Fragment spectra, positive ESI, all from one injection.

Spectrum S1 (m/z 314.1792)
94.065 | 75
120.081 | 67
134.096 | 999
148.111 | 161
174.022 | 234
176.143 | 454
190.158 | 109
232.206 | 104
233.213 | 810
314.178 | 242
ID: Candidate ion formulas, none certain: C16H28NO3S+ 0.77. The first would be C16H27NO3S as [M+H]+. Under C16H28NO3S+: assigned ions: 232.206 C16H26N+, 190.158 C13H20N+, 176.143 C12H18N+, 174.022 C6H8NO3S+, 148.111 C10H14N+, 134.096 C9H12N+, 120.081 C8H10N+, 94.065 C6H8N+. It comes off at 40.2 min.

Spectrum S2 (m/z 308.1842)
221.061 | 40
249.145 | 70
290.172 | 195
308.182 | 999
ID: Tentative composition C15H27NNaO4+. (p = 0.60). It comes off at 40.2 min.
Annotated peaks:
249.145 = C13H22NaO3+ loss of C2H5NO
290.172 = C15H25NNaO3+ loss of H2O
308.182 = C15H27NNaO4+ (precursor)

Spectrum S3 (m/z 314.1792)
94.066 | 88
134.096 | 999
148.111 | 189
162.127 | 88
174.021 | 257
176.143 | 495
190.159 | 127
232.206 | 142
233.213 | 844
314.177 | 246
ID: Candidate ion formulas, none certain: C16H28NO3S+ 0.79. The first would be C16H27NO3S as [M+H]+. Under C16H28NO3S+: fragment formulas: 232.206 C16H26N+, 190.159 C13H20N+, 176.143 C12H18N+, 174.021 C6H8NO3S+, 162.127 C11H16N+, 148.111 C10H14N+, 134.096 C9H12N+, 94.066 C6H8N+. It comes off at 40.2 min.

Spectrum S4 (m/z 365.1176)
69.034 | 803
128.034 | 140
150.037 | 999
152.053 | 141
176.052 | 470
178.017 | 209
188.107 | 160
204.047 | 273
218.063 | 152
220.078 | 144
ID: Tentative composition C17H21N2O5S+. (p = 0.63). It comes off at 40.2 min.
Annotated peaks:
69.034 = C4H5O+
128.034 = C5H6NO3+
150.037 = C8H8NS+
152.053 = C8H10NS+
176.052 = C10H10NS+
178.017 = C5H8NO4S+
188.107 = C12H14NO+
204.047 = C11H10NOS+
218.063 = C12H12NOS+
220.078 = C12H14NOS+

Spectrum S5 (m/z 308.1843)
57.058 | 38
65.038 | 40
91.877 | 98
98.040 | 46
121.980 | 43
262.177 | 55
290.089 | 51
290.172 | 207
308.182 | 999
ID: Tentative composition C15H27NNaO4+. A better scan would help confirm this. (p = 0.90). It comes off at 40.2 min.
Annotated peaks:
262.177 = C14H25NNaO2+ loss of CH2O2
290.172 = C15H25NNaO3+ loss of H2O
308.182 = C15H27NNaO4+ (precursor)

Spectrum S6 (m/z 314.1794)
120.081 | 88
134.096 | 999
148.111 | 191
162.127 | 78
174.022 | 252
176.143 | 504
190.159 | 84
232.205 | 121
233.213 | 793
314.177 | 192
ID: Candidate ion formulas, none certain: C16H28NO3S+ 0.58. The first would be C16H27NO3S as [M+H]+. Under C16H28NO3S+: fragments: 232.205 C16H26N+, 190.159 C13H20N+, 176.143 C12H18N+, 174.022 C6H8NO3S+, 162.127 C11H16N+, 148.111 C10H14N+, 134.096 C9H12N+, 120.081 C8H10N+. It comes off at 40.3 min.

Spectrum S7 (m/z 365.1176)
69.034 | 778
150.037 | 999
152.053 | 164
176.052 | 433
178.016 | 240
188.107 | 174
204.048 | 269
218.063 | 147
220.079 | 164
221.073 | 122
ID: Tentative composition C17H21N2O5S+. (p = 0.63). It comes off at 40.3 min.
Annotated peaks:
69.034 = C4H5O+
150.037 = C8H8NS+
152.053 = C8H10NS+
176.052 = C10H10NS+
178.016 = C5H8NO4S+
188.107 = C12H14NO+
204.048 = C11H10NOS+
218.063 = C12H12NOS+
220.079 = C12H14NOS+
221.073 = C11H13N2OS+

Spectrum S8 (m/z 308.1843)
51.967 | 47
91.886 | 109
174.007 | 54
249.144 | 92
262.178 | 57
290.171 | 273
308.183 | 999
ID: Tentative composition C15H27NNaO4+. (p = 0.57). It comes off at 40.3 min.
Annotated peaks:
249.144 = C13H22NaO3+ loss of C2H5NO
262.178 = C14H25NNaO2+ loss of CH2O2
290.171 = C15H25NNaO3+ loss of H2O
308.183 = C15H27NNaO4+ (precursor)

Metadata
Organism: Streptomyces coelicolor
Instrument: Diones UltiMate 3000
Preparation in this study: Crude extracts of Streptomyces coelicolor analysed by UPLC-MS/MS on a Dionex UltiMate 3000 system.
Project: Streptomyces data August 2019
